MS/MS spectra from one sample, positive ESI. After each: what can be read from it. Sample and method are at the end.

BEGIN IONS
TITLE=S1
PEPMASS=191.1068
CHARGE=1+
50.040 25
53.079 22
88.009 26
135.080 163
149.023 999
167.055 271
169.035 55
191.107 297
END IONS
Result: The ion is C12H15O2+. Another ion of the same compound would help confirm this. Much of the strong signal is not assigned to this ion. tR 3.2 min.

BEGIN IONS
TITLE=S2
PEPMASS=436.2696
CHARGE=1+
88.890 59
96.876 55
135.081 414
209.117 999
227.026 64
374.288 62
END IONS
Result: Ion formula probably C24H38NO6+. tR 3.2 min.
Annotated peaks: 209.117: C12H17O3+ | 135.081: C9H11O+

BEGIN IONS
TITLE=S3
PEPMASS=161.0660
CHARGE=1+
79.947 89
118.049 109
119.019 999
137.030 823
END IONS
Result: Reads as magnesium adduct ion (MgC5H13O4+). A better scan would help confirm this. tR 3.2 min.

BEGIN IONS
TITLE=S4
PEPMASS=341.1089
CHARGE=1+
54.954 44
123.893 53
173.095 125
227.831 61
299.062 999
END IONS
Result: Reads as siloxane background ion. A better scan would help confirm this. tR 3.2 min.

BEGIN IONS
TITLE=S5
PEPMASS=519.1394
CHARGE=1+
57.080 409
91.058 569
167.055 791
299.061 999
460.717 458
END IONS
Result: Reads as siloxane background ion. A better scan would help confirm this. tR 3.2 min.

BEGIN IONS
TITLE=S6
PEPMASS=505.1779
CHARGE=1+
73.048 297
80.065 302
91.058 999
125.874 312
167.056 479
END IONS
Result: Reads as siloxane background ion. A better scan would help confirm this. tR 3.2 min.

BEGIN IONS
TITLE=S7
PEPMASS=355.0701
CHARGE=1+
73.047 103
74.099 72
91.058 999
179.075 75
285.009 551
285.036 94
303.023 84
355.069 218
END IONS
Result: Reads as siloxane background ion. tR 3.2 min.

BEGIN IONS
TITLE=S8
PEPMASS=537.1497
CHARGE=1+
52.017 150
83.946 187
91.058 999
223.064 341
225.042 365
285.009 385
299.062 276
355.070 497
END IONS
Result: Reads as siloxane background ion. tR 3.2 min.

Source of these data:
Organism: Homo sapiens
Mass spectrometer: Thermo Scientific Q Exactive Orbitrap
Study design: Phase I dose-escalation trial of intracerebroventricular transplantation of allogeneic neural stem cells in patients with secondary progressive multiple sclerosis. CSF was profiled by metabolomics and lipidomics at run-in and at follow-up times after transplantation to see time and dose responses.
Material: cerebrospinal fluid
Method: lipidomics positive mode
Time: run-in start (before transplantation)
Treatment: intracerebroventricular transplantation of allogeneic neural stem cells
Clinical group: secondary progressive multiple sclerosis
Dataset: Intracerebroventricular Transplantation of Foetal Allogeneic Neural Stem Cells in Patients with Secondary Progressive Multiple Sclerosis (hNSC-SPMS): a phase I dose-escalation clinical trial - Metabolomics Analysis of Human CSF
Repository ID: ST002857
